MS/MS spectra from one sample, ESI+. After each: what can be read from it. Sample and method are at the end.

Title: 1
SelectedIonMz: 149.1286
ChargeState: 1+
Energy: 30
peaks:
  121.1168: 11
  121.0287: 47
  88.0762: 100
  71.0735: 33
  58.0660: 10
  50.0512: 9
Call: Ion C6H17N2O2+, likely [M+H]+ of C6H16N2O2; structure open. Eluted at 15.2 min.
Structure candidates for C6H16N2O2 [M+H]+, most likely first: N,N,N',N'-tetramethylethane-1,2-diamine oxide, C[N+](C)([O-])CC[N+](C)(C)[O-] (in silico) (0.11) | 2-[2-(2-hydroxyethylamino)ethylamino]ethanol, OCCNCCNCCO (0.06) | ethylene glycol bis(2-aminoethyl) ether, NCCOCCOCCN (0.05) | something else (0.78)
Annotated peaks: 88.0762 = C4H10NO+ | 58.0660 = C3H8N+

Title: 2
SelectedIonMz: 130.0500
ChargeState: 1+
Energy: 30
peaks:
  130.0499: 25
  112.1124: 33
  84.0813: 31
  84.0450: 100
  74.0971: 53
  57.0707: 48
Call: Ion C5H8NO3+, likely [M+H]+ of C5H7NO3; structure open. The spectrum may be mixed. Eluted at 15.6 min.

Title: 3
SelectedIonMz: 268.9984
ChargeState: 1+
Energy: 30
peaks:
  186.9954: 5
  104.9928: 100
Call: Likely salt cluster ion: C6H9O6Na4+. Eluted at 15.6 min.

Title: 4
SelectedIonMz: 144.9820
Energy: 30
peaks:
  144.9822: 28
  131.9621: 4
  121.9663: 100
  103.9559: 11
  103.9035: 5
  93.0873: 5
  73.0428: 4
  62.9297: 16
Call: Reads as inorganic or metal-containing ion. Eluted at 18.1 min.

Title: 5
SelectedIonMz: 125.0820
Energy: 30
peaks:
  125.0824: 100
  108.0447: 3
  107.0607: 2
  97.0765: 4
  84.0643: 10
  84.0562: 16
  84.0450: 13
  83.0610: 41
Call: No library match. No confident formula. Small ions: 97.0765 C5H9N2+, 84.0562 C3H6N3+, 83.0610 C4H7N2+. The spectrum may be mixed. Eluted at 23.1 min.

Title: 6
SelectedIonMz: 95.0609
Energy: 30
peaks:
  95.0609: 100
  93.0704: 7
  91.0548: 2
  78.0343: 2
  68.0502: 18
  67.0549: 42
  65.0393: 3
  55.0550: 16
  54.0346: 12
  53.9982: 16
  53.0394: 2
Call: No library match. No confident formula. Neutral losses: HCN to 68.0502. Small ions: 78.0343 C5H4N+, 65.0393 C5H5+. Eluted at 23.6 min.

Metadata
Organism or sample type: Mus musculus
Instrument: Thermo Q Exactive HF-X Orbitrap
Sample: material: Liver; method: HILIC positive mode; treatment: fed (control); genotype: wild type; extract: acetonitrile/methanol/water 4/4/2
Title: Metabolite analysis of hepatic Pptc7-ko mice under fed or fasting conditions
